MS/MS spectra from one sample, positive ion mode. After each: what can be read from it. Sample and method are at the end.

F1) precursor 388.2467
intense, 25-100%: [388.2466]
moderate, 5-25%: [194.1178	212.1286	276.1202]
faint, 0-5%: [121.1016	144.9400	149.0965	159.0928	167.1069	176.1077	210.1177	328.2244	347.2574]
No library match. Formula: undetermined. Precursor loses C2H4O2 to 328.2244. By mass alone: 121.1016 C9H13+. Elutes at 5.5 min.

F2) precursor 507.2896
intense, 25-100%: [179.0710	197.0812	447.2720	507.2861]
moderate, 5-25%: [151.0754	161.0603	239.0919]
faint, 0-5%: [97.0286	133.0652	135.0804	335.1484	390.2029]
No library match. Formula candidates: C28H44O6P+ (score 0.12, explains 100%). Elutes at 5.7 min.

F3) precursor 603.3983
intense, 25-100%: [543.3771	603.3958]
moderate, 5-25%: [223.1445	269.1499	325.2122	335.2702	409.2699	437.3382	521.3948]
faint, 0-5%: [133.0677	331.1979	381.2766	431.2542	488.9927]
Ion formula probably C32H56N2NaO7+. Estimated probability 0.66. Elutes at 5.7 min.
Fragment ions: 331.1979 C17H28N2NaO3+ | 431.2542 C22H36N2NaO5+ | 543.3771 C30H52N2NaO5+ | 603.3958 precursor

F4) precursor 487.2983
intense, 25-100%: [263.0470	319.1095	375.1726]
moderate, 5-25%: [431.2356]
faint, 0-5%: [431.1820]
Tentatively CC(C)(C)c1cc2c(c(C(C)(C)C)c1)OP(=O)(O)Oc1c(cc(C(C)(C)C)cc1C(C)(C)C)C2 (C29H43O4P, [M+H]+). Estimated probability 0.54. Elutes at 5.9 min.
Fragment ions: 263.0470 C13H12O4P+ | 319.1095 C17H20O4P+ | 375.1726 C21H28O4P+ | 431.2356 C25H36O4P+
Possible structures for C29H43O4P [M+H]+ (probability): 54% CC(C)(C)c1cc2c(c(C(C)(C)C)c1)OP(=O)(O)Oc1c(cc(C(C)(C)C)cc1C(C)(C)C)C2 | 4% CC(C)(C)c1ccc2c(C(C)(C)C)c1Cc1c(C(C)(C)C)ccc(c1C(C)(C)C)OP(=O)(O)O2 | 4% COP1(=O)Oc2c(cc(C(C)(C)C)cc2C(C)(C)C)-c2cc(C(C)(C)C)cc(C(C)(C)C)c2O1 | 4% CC(C)(C)c1cc2c(c(C(C)(C)C)c1)Cc1c(cc(C(C)(C)C)cc1C(C)(C)C)OP(=O)(O)O2 | 34% none of these

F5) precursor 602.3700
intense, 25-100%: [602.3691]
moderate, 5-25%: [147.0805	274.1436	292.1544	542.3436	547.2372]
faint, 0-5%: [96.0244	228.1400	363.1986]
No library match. Formula candidates: C34H52NO8+ (score 0.37, explains 80%). Elutes at 5.7 min.

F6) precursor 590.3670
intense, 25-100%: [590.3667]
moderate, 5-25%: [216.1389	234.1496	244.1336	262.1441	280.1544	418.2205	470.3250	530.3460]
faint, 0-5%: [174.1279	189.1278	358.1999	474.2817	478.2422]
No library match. Formula candidates: C26H57NO11P+ (score 0.14, explains 100%); C33H52NO8+ (score 0.12, explains 100%). Precursor loses C2H4O2 to 530.3460. Elutes at 5.7 min.

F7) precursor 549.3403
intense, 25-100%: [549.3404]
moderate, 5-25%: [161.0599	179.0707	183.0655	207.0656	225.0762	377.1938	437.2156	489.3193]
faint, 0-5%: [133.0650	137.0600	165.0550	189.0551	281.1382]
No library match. Formula candidates: C31H49O8+ (score 0.15, explains 100%). Precursor loses C2H4O2 to 489.3193. Elutes at 5.8 min.

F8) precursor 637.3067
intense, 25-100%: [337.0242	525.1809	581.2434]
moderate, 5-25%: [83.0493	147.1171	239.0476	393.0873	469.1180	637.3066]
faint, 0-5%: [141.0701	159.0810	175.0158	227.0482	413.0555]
Tentatively CC(C)(C)c1ccc(OP2(=O)OCC3(CO2)COP(=O)(Oc2ccc(C(C)(C)C)cc2C(C)(C)C)OC3)c(C(C)(C)C)c1 (C33H50O8P2, [M+H]+). Likely class: Organic phosphoric acids and derivatives. Estimated probability 0.65. Elutes at 5.6 min.
Fragment ions: 83.0493 C5H7O+ | 147.1171 C11H15+ | 393.0873 C15H23O8P2+ | 469.1180 C21H27O8P2+ | 525.1809 C25H35O8P2+ | 581.2434 C29H43O8P2+ | 637.3066 precursor
Possible structures for C33H50O8P2 [M+H]+ (probability): 65% CC(C)(C)c1ccc(OP2(=O)OCC3(CO2)COP(=O)(Oc2ccc(C(C)(C)C)cc2C(C)(C)C)OC3)c(C(C)(C)C)c1 | 35% none of these

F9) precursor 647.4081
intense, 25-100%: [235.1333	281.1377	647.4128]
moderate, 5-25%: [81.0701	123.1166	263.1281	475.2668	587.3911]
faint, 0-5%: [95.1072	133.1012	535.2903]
Ion formula probably C35H60NaO9+. A better scan would help confirm this. Estimated probability 0.70. Elutes at 5.9 min.
Fragment ions: 81.0701 C6H9+ | 123.1166 C9H15+ | 133.1012 C10H13+ | 235.1333 C14H19O3+ | 475.2668 C25H40NaO7+ | 535.2903 C27H44NaO9+ | 587.3911 C33H56NaO7+ | 647.4128 precursor

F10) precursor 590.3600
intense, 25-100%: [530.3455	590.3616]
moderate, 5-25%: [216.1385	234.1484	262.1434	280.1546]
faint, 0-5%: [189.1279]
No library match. Formula candidates: C33H53NO6P+ (score 0.22, explains 100%). Elutes at 5.7 min.

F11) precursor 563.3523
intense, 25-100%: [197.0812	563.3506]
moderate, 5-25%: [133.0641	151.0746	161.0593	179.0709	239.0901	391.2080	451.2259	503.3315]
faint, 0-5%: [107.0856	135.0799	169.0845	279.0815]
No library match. Formula candidates: C31H51N2O5S+ (score 0.14, explains 85%). Precursor loses C2H4O2 to 503.3315. By mass alone: 107.0856 C8H11+. Elutes at 5.9 min.

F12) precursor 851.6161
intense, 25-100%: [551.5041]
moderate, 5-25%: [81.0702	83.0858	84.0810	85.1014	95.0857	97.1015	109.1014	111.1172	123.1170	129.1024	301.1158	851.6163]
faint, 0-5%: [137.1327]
[M+H]+ of C44H87N2O11P; a weak lead is CCCCCCCCCCCCCCCCC(=O)OCC(COP(=O)(O)OCC(O)COC(=O)C(N)CCCCN)OC(=O)CCCCCCCCCCCCCC or something close to it. Likely class: Glycerophospholipids. Estimated probability 0.52. Elutes at 5.5 min.
Fragment ions: 81.0702 C6H9+ | 83.0858 C6H11+ | 84.0810 C5H10N+ | 85.1014 C6H13+ | 95.0857 C7H11+ | 97.1015 C7H13+ | 109.1014 C8H13+ | 111.1172 C8H15+ | 123.1170 C9H15+ | 129.1024 C6H13N2O+ | 851.6163 precursor
Possible structures for C44H87N2O11P [M+H]+ (probability): 29% CCC(C)CCCCCCCCCCCCC(=O)OCC(COP(=O)(O)OCC(O)COC(=O)C(N)CCCCN)OC(=O)CCCCCCCCCCC(C)CC | 17% CCCCCCCCCCCCCCCC(=O)OCC(COP(=O)(O)OCC(O)COC(=O)C(N)CCCCN)OC(=O)CCCCCCCCCCCCCCC | 13% CCCCCCCCCCCCCCCCC(=O)OCC(COP(=O)(O)OCC(O)COC(=O)C(N)CCCCN)OC(=O)CCCCCCCCCCCCCC | 41% none of these

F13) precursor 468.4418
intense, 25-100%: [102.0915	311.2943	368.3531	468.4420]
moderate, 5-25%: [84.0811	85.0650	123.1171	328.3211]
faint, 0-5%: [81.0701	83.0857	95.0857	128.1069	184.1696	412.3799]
[M+H]+ of C29H57NO3; probably CCCCCCCCCCCCCCCCCC(=O)OCCN1C(C)(C)CC(O)CC1(C)C or a near isomer. Estimated probability 0.71. Elutes at 5.7 min.
Fragment ions: 81.0701 C6H9+ | 84.0811 C5H10N+ | 85.0650 C5H9O+ | 102.0915 C5H12NO+ | 123.1171 C9H15+ | 311.2943 C20H39O2+ | 328.3211 C20H42NO2+ | 368.3531 C23H46NO2+ | 468.4420 precursor
Possible structures for C29H57NO3 [M+H]+ (probability): 71% CCCCCCCCCCCCCCCCCC(=O)OCCN1C(C)(C)CC(O)CC1(C)C | 29% none of these

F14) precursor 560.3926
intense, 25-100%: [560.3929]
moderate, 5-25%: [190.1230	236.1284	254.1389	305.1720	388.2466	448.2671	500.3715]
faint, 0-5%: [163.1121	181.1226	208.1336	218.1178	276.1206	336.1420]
Ion formula probably C31H55NNaO6+. Estimated probability 0.66. Elutes at 5.9 min.
Fragment ions: 163.1121 C11H15O+ | 181.1226 C11H17O2+ | 190.1230 C12H16NO+ | 208.1336 C12H18NO2+ | 218.1178 C13H16NO2+ | 236.1284 C13H18NO3+ | 276.1206 C13H19NNaO4+ | 305.1720 C16H26NaO4+ | 336.1420 C15H23NNaO6+ | 388.2466 C21H35NNaO4+ | 448.2671 C23H39NNaO6+ | 500.3715 C29H51NNaO4+ | 560.3929 precursor

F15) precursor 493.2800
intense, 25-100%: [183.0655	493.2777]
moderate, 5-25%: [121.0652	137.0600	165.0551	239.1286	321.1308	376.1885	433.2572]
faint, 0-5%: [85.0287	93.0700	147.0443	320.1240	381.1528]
Likely formula C25H42O8 ([M+Na]+, ion C25H42NaO8+). Estimated probability 0.78. Elutes at 5.6 min.
Fragment ions: 85.0287 C4H5O2+ | 93.0700 C7H9+ | 121.0652 C8H9O+ | 137.0600 C8H9O2+ | 147.0443 C9H7O2+ | 165.0551 C9H9O3+ | 183.0655 C9H11O4+ | 239.1286 C13H19O4+ | 321.1308 C15H22NaO6+ | 381.1528 C17H26NaO8+ | 433.2572 C23H38NaO6+ | 493.2777 precursor

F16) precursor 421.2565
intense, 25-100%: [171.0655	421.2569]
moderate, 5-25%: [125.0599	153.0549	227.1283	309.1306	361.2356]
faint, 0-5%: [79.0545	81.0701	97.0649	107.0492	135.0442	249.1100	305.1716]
Likely formula C22H38O6 ([M+Na]+, ion C22H38NaO6+). Estimated probability 0.77. Elutes at 5.6 min.
Fragment ions: 125.0599 C7H9O2+ | 135.0442 C8H7O2+ | 153.0549 C8H9O3+ | 171.0655 C8H11O4+ | 227.1283 C12H19O4+ | 249.1100 C12H18NaO4+ | 309.1306 C14H22NaO6+ | 361.2356 C20H34NaO4+ | 421.2569 precursor

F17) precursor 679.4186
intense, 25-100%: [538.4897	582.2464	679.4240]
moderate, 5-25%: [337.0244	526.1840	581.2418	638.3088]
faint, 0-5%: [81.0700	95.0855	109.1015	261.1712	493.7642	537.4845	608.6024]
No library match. Formula: undetermined. By mass alone: 109.1015 C8H13+, 95.0855 C7H11+, 81.0700 C6H9+. Elutes at 5.6 min.

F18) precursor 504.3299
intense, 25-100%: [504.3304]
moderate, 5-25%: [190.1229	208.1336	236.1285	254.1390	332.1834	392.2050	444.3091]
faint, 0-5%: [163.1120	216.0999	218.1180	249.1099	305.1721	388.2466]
Ion formula probably C27H47NNaO6+. Estimated probability 0.61. Elutes at 5.7 min.
Fragment ions: 163.1120 C11H15O+ | 190.1229 C12H16NO+ | 208.1336 C12H18NO2+ | 216.0999 C11H15NNaO2+ | 218.1180 C13H16NO2+ | 236.1285 C13H18NO3+ | 249.1099 C12H18NaO4+ | 254.1390 C13H20NO4+ | 305.1721 C16H26NaO4+ | 332.1834 C17H27NNaO4+ | 388.2466 C21H35NNaO4+ | 392.2050 C19H31NNaO6+ | 444.3091 C25H43NNaO4+ | 504.3304 precursor

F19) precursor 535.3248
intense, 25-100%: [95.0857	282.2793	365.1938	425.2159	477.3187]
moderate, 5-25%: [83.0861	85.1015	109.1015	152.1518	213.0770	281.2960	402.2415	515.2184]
Ion formula probably C28H48NaO8+. A better scan would help confirm this. Estimated probability 0.76. Elutes at 5.7 min.
Fragment ions: 83.0861 C6H11+ | 85.1015 C6H13+ | 95.0857 C7H11+ | 109.1015 C8H13+ | 213.0770 C10H13O5+

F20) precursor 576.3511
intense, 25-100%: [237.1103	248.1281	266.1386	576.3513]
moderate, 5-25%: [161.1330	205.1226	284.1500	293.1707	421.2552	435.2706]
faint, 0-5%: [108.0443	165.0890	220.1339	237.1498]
Ion formula probably C30H51NNaO8+. This ion alone may not settle the call. Estimated probability 0.71. Elutes at 5.6 min.
Fragment ions: 108.0443 C6H6NO+ | 161.1330 C12H17+ | 165.0890 C8H14NaO2+ | 205.1226 C13H17O2+ | 220.1339 C13H18NO2+ | 237.1103 C11H18NaO4+ | 237.1498 C14H21O3+ | 284.1500 C14H22NO5+ | 293.1707 C15H26NaO4+ | 421.2552 C22H38NaO6+ | 435.2706 C23H40NaO6+ | 576.3513 precursor

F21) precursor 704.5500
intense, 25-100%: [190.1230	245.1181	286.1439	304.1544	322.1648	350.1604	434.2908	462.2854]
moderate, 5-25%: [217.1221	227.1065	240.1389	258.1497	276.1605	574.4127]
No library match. Formula candidates: C42H74NO7+ (score 0.25, explains 96%). Elutes at 5.7 min.

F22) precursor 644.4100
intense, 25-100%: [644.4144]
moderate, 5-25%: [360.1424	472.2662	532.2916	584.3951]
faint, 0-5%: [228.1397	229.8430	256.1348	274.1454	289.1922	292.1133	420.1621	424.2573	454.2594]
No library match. Formula candidates: C35H59NNaO8+ (score 0.11, explains 96%). Elutes at 5.8 min.

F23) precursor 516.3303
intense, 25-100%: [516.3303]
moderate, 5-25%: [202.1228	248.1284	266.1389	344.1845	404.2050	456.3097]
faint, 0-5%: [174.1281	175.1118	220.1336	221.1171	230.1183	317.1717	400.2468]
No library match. Formula candidates: C30H46NO6+ (score 0.14, explains 95%); C23H51NO9P+ (score 0.13, explains 100%). Precursor loses C2H4O2 to 456.3097. By mass alone: 174.1281 C12H16N+. Elutes at 5.7 min.

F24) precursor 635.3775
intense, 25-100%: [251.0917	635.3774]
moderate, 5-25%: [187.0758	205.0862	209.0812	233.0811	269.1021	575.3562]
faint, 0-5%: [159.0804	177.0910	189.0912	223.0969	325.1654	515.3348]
Ion formula probably C33H56NaO10+. A better scan would help confirm this. Estimated probability 0.69. Elutes at 5.8 min.
Fragment ions: 159.0804 C11H11O+ | 177.0910 C11H13O2+ | 187.0758 C12H11O2+ | 189.0912 C12H13O2+ | 205.0862 C12H13O3+ | 209.0812 C11H13O4+ | 223.0969 C12H15O4+ | 233.0811 C13H13O4+ | 251.0917 C13H15O5+ | 575.3562 C31H52NaO8+ | 635.3774 precursor

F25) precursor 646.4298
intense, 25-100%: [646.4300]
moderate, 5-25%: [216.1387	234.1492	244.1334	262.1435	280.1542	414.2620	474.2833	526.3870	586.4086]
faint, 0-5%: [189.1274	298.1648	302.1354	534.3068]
Likely formula C35H61NO8 ([M+Na]+, ion C35H61NNaO8+). Estimated probability 0.76. Elutes at 5.9 min.
Fragment ions: 189.1274 C13H17O+ | 216.1387 C14H18NO+ | 234.1492 C14H20NO2+ | 244.1334 C15H18NO2+ | 302.1354 C15H21NNaO4+ | 414.2620 C23H37NNaO4+ | 474.2833 C25H41NNaO6+ | 534.3068 C27H45NNaO8+ | 586.4086 C33H57NNaO6+ | 646.4300 precursor

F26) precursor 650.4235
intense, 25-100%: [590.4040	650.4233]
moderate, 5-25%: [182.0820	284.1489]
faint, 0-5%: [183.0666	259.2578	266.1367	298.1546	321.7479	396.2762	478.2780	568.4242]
Likely formula C34H61NO9 ([M+Na]+, ion C34H61NNaO9+). Estimated probability 0.82. Elutes at 5.8 min.
Fragment ions: 182.0820 C9H12NO3+ | 183.0666 C9H11O4+ | 478.2780 C24H41NNaO7+ | 590.4040 C32H57NNaO7+ | 650.4233 precursor

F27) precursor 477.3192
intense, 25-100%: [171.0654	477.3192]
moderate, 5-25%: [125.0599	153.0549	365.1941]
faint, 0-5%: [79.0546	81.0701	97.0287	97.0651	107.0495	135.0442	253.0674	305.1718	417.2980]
Likely formula C26H46O6 ([M+Na]+, ion C26H46NaO6+). Estimated probability 0.89. Elutes at 5.9 min.
Fragment ions: 125.0599 C7H9O2+ | 135.0442 C8H7O2+ | 153.0549 C8H9O3+ | 171.0654 C8H11O4+ | 305.1718 C16H26NaO4+ | 365.1941 C18H30NaO6+ | 417.2980 C24H42NaO4+ | 477.3192 precursor
Possible structures for C26H46O6 [M+Na]+ (probability): 6% CCCCC(CC)COC(=O)C1CCC(OC(C)=O)CC1C(=O)OCC(CC)CCCC (in silico) | 4% CCCCC(CC)COC(=O)C1CC(OC(C)=O)CC(C(=O)OCC(CC)CCCC)C1 (in silico) | 90% none of these

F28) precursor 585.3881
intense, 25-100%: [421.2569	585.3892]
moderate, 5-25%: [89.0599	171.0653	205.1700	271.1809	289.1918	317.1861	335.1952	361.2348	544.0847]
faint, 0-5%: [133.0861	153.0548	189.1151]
Ion formula probably C32H54N2NaO6+. This ion alone may not settle the call. Estimated probability 0.56. Elutes at 5.7 min.
Fragment ions: 153.0548 C8H9O3+ | 171.0653 C8H11O4+ | 205.1700 C13H21N2+ | 585.3892 precursor

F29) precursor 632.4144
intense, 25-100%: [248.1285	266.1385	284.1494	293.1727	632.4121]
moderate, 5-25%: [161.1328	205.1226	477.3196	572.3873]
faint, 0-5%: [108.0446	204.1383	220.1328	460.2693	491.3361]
Ion formula probably C34H59NNaO8+. A better scan would help confirm this. Estimated probability 0.83. Elutes at 5.8 min.
Fragment ions: 108.0446 C6H6NO+ | 161.1328 C12H17+ | 204.1383 C13H18NO+ | 205.1226 C13H17O2+ | 248.1285 C14H18NO3+ | 460.2693 C24H39NNaO6+ | 632.4121 precursor

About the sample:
Sample origin: Bacillus subtilis
Instrument: Q Exactive
Sample metadata: genotype: srfAA knockout; strain: NCBI 3610; material: whole cells; medium: LB
Project: Bacilus subtilis fungus interaction II
Tags: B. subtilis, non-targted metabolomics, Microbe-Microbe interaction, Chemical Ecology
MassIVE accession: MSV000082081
